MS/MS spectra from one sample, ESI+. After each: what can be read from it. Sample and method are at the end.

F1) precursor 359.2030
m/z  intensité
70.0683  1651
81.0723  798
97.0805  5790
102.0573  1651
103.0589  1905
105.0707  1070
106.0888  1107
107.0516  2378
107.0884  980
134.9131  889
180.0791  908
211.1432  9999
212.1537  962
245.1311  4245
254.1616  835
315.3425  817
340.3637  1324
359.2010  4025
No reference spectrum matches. No confident formula. Fragments with one fitting formula: 105.0707 C8H9+. RT = 2.3 min

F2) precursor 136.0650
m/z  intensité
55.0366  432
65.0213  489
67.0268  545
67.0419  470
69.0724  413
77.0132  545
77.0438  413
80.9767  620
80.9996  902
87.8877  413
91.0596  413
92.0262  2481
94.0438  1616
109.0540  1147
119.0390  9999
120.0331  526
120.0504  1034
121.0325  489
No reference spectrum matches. No confident formula. Precursor loses NH3 to 119.0390, HCN to 109.0540. RT = 2.3 min

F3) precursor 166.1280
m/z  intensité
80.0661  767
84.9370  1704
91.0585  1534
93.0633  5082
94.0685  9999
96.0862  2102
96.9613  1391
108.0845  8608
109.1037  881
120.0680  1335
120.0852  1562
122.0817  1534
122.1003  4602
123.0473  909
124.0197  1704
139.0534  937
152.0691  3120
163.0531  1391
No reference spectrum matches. No confident formula. Precursor loses C2H6O to 120.0852. RT = 2.3 min

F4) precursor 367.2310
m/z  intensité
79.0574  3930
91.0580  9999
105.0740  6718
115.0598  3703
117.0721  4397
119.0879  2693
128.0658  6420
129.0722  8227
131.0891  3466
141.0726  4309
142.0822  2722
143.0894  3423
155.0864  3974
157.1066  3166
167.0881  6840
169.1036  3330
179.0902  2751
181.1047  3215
Best ion formula, uncertain: C24H31O3+. Much of the strong signal is not assigned to this ion. RT = 2.3 min

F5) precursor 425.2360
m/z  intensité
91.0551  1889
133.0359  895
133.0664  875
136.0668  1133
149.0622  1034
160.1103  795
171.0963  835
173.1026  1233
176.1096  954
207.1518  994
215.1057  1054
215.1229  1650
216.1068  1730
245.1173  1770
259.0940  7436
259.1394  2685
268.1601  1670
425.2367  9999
Best ion formula, uncertain: C26H33O5+. This scan alone may not settle the call. RT = 2.3 min

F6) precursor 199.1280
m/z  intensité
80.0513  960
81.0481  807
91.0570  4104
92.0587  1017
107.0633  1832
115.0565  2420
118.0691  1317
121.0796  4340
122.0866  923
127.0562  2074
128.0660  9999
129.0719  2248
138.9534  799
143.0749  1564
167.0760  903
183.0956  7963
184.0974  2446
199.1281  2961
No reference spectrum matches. No confident formula. Precursor loses C6H6 to 121.0796. RT = 2.3 min

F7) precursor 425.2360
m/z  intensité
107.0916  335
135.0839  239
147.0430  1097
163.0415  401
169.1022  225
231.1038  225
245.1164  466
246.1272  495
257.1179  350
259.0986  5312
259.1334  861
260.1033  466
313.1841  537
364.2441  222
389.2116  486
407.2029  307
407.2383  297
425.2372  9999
Best ion formula, uncertain: C26H33O5+. RT = 2.3 min.
Annotated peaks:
- 169.1022: C13H13+
- 231.1038: C14H15O3+ (C12H18O2 lost)
- 257.1179: C16H17O3+ (C10H16O2 lost)
- 259.0986: C15H15O4+ (C11H18O lost)
- 425.2372: precursor

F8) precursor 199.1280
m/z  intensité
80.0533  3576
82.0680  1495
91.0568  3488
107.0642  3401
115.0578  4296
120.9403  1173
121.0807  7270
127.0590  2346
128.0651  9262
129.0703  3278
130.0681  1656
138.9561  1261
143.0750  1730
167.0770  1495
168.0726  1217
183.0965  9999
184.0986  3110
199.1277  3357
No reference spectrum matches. No confident formula. Precursor loses C6H6 to 121.0807. RT = 2.2 min

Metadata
Organism: Bacillus velezensis
Instrument: Xevo G2 Q-Tof
Preparation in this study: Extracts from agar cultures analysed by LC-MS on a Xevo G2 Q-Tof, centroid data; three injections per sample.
Medium: LB
Treatment: monoculture (no co-culture partner)
Dataset: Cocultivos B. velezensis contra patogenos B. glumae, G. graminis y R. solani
